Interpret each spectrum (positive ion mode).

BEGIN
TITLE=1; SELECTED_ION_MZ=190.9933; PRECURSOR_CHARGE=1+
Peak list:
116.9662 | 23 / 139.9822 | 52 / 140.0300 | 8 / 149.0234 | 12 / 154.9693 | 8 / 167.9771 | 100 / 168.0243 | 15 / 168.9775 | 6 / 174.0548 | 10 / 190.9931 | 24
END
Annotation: Reads as inorganic or metal-containing ion. RT = 5.3 min

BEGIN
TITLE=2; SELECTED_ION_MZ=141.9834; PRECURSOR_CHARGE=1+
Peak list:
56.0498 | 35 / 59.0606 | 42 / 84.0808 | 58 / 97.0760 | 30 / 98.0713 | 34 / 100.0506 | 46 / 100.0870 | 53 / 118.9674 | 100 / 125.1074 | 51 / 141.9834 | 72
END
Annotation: Not annotated. RT = 10.3 min

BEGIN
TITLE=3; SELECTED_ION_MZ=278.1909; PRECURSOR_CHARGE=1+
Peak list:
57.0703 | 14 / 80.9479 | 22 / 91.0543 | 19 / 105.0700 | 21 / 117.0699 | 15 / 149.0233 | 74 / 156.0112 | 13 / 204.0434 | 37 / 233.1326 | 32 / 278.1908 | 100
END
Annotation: The ion is C20H24N+. RT = 3.4 min

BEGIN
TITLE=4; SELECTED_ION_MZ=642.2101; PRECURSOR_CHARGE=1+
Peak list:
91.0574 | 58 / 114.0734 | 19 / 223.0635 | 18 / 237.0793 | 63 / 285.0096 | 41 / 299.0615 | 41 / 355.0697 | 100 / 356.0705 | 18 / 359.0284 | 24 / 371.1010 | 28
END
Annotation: Reads as siloxane background ion. RT = 9.8 min

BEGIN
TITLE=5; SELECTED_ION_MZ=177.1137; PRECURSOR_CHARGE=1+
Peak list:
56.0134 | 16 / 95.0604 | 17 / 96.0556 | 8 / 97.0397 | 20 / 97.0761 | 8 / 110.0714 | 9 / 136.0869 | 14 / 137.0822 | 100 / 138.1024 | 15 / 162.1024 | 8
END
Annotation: Best ion formula, uncertain: C9H13N4+. Another ion of the same compound would help confirm this. RT = 10.5 min.
Annotated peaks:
95.0604: C5H7N2+
96.0556: C4H6N3+
97.0761: C5H9N2+
110.0714: C5H8N3+
136.0869: C7H10N3+
137.0822: C6H9N4+
138.1024: C7H12N3+

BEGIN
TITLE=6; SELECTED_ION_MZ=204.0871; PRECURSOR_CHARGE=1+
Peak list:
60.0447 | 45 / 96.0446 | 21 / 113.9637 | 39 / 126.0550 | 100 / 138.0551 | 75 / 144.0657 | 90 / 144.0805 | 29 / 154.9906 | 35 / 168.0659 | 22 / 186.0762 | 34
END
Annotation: Tentatively N-acetylglucosamine, CC(=O)NC1C(O)OC(CO)C(O)C1O or a related isomer (C8H15NO6, [M+H-H2O]+). Likely class: Organooxygen compounds. RT = 8.0 min.
Possible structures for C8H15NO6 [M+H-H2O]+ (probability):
N-acetylglucosamine, CC(=O)NC1C(O)OC(CO)C(O)C1O (0.38)
N-Acetyl-D-Mannosamine, CC(=O)NC(C=O)C(O)C(O)C(O)CO (0.05)
other (0.57)
Annotated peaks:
60.0447: C2H6NO+
96.0446: C5H6NO+
126.0550: C6H8NO2+
138.0551: C7H8NO2+
144.0657: C6H10NO3+
168.0659: C8H10NO3+
186.0762: C8H12NO4+

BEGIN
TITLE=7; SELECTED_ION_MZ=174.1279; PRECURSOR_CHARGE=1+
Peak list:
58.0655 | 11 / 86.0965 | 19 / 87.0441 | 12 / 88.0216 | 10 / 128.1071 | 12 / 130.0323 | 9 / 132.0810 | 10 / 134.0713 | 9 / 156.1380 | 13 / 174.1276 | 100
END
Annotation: Best ion formula, uncertain: C12H16N+. RT = 5.9 min

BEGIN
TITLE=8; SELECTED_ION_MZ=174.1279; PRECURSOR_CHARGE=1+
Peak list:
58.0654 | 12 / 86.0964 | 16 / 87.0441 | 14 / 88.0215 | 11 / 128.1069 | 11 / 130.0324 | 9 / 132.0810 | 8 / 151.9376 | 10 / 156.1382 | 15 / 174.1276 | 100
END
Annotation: Best ion formula, uncertain: C12H16N+. RT = 5.1 min

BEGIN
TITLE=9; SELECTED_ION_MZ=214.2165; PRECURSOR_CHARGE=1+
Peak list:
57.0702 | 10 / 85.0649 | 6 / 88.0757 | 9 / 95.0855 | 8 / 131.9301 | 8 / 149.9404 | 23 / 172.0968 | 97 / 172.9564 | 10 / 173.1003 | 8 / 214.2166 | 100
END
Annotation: Best ion formula, uncertain: C13H28NO+. RT = 6.5 min

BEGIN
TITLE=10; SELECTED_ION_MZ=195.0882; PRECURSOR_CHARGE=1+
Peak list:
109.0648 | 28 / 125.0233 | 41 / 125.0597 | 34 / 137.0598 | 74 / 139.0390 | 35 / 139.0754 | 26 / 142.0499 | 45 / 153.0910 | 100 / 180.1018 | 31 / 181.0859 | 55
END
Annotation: Small ions: 142.0499 C6H8NO3+, 139.0390 C7H7O3+, 125.0597 C7H9O2+, 125.0233 C6H5O3+. RT = 5.0 min

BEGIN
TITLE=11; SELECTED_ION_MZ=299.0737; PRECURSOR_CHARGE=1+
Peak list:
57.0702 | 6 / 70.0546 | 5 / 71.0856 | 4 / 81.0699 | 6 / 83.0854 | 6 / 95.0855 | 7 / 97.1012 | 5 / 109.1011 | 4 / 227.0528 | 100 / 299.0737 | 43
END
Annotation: Small ions: 97.1012 C7H13+, 95.0855 C7H11+, 83.0854 C6H11+, 81.0699 C6H9+, 57.0702 C4H9+. Tentative formulas, best first: C17H15O3S+, score 0.47; C11H16NaO8+, score 0.43. RT = 4.1 min

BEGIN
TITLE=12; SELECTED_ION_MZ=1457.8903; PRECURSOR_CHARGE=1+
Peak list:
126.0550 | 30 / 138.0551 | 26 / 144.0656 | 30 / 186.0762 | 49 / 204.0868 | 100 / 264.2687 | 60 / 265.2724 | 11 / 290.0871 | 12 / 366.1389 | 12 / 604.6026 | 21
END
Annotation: Best ion formula, uncertain: C71H130N3O27+. The selected precursor is its M+1 isotope peak. RT = 8.0 min

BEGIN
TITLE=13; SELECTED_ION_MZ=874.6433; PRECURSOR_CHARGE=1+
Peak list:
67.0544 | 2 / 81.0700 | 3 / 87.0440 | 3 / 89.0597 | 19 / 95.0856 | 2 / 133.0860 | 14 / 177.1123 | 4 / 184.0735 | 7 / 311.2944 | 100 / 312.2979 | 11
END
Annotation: Likely formula C44H88O15 ([M+NH4]+, ion C44H92NO15+). RT = 8.8 min.
Possible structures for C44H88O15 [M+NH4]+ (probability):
CCCCCCCCCCCCCCCCCC(=O)OCCOCCOCCOCCOCCOCCOCCOCCOCCOCCOCCOCCOCCO (in silico) (0.22)
other (0.78)
Annotated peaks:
89.0597: C4H9O2+
133.0860: C6H13O3+
177.1123: C8H17O4+
311.2944: C20H39O2+

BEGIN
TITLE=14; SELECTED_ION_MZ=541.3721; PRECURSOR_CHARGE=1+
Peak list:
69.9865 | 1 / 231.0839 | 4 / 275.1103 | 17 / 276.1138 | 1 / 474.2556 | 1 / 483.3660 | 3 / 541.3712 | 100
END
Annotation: Likely CCCCCCCCCCCCCCCCCC(=O)OCCOCCOCCOCCOCC(=O)O or a close isomer (C28H54O8, [M+Na]+). Likely class: Carboxylic acids and derivatives. RT = 8.9 min.
Possible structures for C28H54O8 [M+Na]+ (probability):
CCCCCCCCCCCCCCCCCC(=O)OCCOCCOCCOCCOCC(=O)O (0.77)
other (0.23)
Annotated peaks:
231.0839: C8H16NaO6+
275.1103: C10H20NaO7+
483.3660: C26H52NaO6+
541.3712: C28H54NaO8+ (precursor)

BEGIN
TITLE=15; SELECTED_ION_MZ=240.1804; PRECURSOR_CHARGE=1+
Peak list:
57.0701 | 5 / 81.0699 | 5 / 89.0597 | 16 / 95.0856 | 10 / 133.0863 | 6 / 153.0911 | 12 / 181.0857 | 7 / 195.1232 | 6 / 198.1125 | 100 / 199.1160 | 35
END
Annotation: Best ion formula, uncertain: C10H26NO5+. The call may need more than this one scan. Much of the strong signal is not assigned to this ion. RT = 5.1 min

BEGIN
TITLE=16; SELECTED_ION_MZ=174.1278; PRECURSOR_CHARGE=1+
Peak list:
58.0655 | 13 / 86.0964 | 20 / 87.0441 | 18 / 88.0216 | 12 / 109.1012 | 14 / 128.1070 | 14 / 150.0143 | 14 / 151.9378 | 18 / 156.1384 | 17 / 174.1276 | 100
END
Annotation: Best ion formula, uncertain: C12H16N+. RT = 4.7 min

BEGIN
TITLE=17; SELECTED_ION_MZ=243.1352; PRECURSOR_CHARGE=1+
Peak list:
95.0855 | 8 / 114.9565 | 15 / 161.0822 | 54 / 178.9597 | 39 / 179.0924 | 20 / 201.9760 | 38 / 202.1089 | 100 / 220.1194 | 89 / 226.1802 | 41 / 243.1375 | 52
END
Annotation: Small ions: 161.0822 C8H9N4+, 95.0855 C7H11+. RT = 10.4 min

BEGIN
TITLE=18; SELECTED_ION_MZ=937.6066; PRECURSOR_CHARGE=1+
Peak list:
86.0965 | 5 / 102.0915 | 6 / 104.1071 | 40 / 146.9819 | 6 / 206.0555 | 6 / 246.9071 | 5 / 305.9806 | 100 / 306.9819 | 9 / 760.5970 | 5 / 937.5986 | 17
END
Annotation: Small ions: 104.1071 C5H14NO+, 102.0915 C5H12NO+. Possible markers: 104.1071 (choline). RT = 9.3 min

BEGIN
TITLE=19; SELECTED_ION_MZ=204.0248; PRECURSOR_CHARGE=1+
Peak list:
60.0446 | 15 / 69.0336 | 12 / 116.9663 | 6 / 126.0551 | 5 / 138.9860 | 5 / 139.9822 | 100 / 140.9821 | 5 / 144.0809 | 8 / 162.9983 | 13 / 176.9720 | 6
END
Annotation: No confident match or formula. RT = 3.8 min

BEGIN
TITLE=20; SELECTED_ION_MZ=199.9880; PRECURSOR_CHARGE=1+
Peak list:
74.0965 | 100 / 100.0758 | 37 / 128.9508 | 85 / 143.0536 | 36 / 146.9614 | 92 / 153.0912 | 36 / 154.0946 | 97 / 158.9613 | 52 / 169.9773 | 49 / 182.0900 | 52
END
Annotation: Neutral losses: CH2O to 169.9773. RT = 6.7 min

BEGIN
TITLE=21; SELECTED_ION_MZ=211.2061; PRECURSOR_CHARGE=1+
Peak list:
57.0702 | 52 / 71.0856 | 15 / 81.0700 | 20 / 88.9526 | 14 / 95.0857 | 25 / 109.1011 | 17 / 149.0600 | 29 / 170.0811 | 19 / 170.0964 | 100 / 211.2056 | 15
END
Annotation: Best ion formula, uncertain: C14H27O+. May be an in-source fragment. RT = 6.4 min

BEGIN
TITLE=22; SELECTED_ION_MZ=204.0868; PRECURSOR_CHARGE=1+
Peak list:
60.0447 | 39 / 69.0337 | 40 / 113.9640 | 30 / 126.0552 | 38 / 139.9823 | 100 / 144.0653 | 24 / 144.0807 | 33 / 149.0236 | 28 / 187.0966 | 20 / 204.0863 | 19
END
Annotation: The ion is C8H14NO5+. RT = 6.1 min

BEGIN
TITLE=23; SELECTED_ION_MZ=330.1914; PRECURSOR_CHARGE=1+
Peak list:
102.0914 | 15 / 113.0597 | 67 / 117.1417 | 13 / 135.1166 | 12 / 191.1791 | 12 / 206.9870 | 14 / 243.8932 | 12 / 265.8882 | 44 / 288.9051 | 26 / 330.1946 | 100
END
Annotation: Small ions: 135.1166 C10H15+, 113.0597 C6H9O2+, 102.0914 C5H12NO+. RT = 10.5 min

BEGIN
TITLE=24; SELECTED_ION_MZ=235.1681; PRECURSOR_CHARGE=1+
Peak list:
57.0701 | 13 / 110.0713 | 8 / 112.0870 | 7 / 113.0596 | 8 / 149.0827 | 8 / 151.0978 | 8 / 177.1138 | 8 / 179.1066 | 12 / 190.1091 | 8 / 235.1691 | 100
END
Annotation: Neutral losses: C4H8 to 179.1066. Small ions: 151.0978 C7H11N4+, 113.0596 C6H9O2+, 112.0870 C5H10N3+, 110.0713 C5H8N3+, 57.0701 C4H9+. Possible markers: 110.0713 (histidine immonium). RT = 10.2 min

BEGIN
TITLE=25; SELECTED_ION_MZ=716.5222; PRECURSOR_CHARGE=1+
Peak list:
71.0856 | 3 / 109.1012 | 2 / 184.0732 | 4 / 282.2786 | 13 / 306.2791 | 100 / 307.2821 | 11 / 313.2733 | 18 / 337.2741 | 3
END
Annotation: Tentatively LNAPE 16:0/N-18:2, CCCCCC=CCC=CCCCCCCCC(=O)NCCOP(=O)(O)OCC(O)COC(=O)CCCCCCCCCCCCCCC or a related isomer (C39H74NO8P, [M+H]+). Likely class: Glycerophospholipids. RT = 6.8 min.
Possible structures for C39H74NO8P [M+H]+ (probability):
LNAPE 16:0/N-18:2, CCCCCC=CCC=CCCCCCCCC(=O)NCCOP(=O)(O)OCC(O)COC(=O)CCCCCCCCCCCCCCC (0.59)
CCCCCC=CCC=CCCCCCCCC(=O)NCCOP(=O)(O)OCC(COCCCCCCCCCCCCCC)OC(C)=O (0.08)
CCCCCC=CCC=CCCCCCCCC(=O)NCCOP(=O)(O)OCC(COCCCCCCCCCCC(C)C)OC(=O)CC (0.04)
other (0.29)
Annotated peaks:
282.2786: C18H36NO+
306.2791: C20H36NO+
313.2733: C19H37O3+

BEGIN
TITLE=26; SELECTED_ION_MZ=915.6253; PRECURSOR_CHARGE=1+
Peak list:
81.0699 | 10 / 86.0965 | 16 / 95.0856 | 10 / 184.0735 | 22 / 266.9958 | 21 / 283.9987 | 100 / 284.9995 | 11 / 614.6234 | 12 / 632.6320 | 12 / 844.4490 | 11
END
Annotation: Small ions: 95.0856 C7H11+, 86.0965 C5H12N+, 81.0699 C6H9+. RT = 9.3 min

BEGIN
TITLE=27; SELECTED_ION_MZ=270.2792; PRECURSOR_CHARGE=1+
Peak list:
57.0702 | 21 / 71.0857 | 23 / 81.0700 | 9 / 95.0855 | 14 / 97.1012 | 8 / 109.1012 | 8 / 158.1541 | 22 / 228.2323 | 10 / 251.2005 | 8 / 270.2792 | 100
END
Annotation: Best ion formula, uncertain: C17H36NO+. RT = 8.0 min.
Annotated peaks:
57.0702: C4H9+
71.0857: C5H11+
81.0700: C6H9+
95.0855: C7H11+
97.1012: C7H13+
109.1012: C8H13+
158.1541: C9H20NO+
228.2323: C14H30NO+
270.2792: C17H36NO+ (precursor)

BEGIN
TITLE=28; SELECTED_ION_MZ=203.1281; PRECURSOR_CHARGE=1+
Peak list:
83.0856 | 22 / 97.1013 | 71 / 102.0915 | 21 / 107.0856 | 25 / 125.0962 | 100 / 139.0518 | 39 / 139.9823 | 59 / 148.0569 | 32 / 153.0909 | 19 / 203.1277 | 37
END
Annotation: Tentatively COC(=O)CCCCCCCC(=O)O or a related isomer (C10H18O4, [M+H]+). RT = 4.3 min.
Possible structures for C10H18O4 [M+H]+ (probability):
COC(=O)CCCCCCCC(=O)O (0.34)
Sebacic acid, O=C(O)CCCCCCCCC(=O)O (0.10)
other (0.56)
Annotated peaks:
83.0856: C6H11+
97.1013: C7H13+
107.0856: C8H11+
125.0962: C8H13O+
153.0909: C9H13O2+
203.1277: C10H19O4+ (precursor)

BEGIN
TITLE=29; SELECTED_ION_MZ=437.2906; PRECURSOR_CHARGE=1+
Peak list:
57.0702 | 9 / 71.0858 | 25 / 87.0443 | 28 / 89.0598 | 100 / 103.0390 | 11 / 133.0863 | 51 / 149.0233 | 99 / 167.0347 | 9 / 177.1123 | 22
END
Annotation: Tentative formulas, best first: C25H41O6+, score 0.77. The first would be C25H40O6 as [M+H]+. Under C25H41O6+: fragment formulas: 167.0347 C8H7O4+, 149.0233 C8H5O3+, 103.0390 C4H7O3+, 87.0443 C4H7O2+, 71.0858 C5H11+, 57.0702 C4H9+. RT = 3.6 min

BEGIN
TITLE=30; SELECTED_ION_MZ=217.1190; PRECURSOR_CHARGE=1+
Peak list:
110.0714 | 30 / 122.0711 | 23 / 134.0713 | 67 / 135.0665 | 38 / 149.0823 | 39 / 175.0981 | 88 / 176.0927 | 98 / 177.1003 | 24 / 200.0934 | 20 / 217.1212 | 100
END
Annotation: Best ion formula, uncertain: C10H13N6+. RT = 10.3 min.
Annotated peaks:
110.0714: C5H8N3+
122.0711: C6H8N3+
134.0713: C7H8N3+
135.0665: C6H7N4+
149.0823: C7H9N4+
175.0981: C9H11N4+
176.0927: C8H10N5+
177.1003: C8H11N5+•
200.0934: C10H10N5+
217.1212: C10H13N6+ (precursor)

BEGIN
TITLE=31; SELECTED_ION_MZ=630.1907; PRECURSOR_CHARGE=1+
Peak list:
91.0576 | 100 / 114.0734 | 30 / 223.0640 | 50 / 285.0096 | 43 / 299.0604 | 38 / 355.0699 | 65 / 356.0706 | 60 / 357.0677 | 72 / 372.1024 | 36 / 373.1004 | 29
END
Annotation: Unknown. RT = 9.0 min

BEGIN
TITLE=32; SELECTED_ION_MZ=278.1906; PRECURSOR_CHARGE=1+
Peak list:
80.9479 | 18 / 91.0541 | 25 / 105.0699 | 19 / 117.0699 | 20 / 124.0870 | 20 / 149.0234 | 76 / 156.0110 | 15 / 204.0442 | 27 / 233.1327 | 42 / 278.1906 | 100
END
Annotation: The ion is C20H24N+. RT = 3.8 min

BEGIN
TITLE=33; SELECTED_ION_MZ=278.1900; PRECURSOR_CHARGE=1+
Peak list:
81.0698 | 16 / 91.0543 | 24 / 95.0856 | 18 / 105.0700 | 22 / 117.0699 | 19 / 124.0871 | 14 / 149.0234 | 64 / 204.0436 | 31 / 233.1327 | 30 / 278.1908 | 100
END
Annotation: The ion is C20H24N+. Likely class: Dibenzocycloheptenes. RT = 8.6 min.
Annotated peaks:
81.0698: C6H9+
91.0543: C7H7+
95.0856: C7H11+
105.0700: C8H9+
117.0699: C9H9+
233.1327: C18H17+
278.1908: C20H24N+ (precursor)

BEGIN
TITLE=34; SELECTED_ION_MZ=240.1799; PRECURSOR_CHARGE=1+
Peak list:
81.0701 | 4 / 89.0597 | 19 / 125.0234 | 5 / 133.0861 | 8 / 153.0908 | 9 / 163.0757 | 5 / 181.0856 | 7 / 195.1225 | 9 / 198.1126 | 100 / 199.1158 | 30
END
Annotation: Best ion formula, uncertain: C10H26NO5+. The call may need more than this one scan. Much of the strong signal is not assigned to this ion. RT = 4.6 min

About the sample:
Instrument: Q Exactive
Run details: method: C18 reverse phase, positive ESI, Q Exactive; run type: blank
Study: Chemical and Genetic Fungal Diversity
